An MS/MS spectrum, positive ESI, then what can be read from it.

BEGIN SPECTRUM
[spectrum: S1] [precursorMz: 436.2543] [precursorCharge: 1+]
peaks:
55.055 -> I=31
57.071 -> I=102 <C4H9+>
74.097 -> I=999
78.948 -> I=23
101.060 -> I=43 <C5H9O2+>
111.044 -> I=52 <C6H7O2+>
129.055 -> I=111 <C6H9O3+>
147.065 -> I=56 <C6H11O4+>
201.112 -> I=97 <C10H17O4+>
303.333 -> I=28
END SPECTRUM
Tentative composition C20H38NO9+. A better scan would help confirm this. Observed at 408 s.

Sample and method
Source given for the study: environmental samples
MS platform: Q Exactive HF
Study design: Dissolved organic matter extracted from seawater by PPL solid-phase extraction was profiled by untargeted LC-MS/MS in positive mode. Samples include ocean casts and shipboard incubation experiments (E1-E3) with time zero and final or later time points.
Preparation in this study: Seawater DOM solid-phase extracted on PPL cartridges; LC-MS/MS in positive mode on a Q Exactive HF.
Run details: extract: PPL solid-phase extraction; method: LC-MS/MS positive mode, Q Exactive HF; setting: incubation experiment E1; material: seawater dissolved organic matter
Study: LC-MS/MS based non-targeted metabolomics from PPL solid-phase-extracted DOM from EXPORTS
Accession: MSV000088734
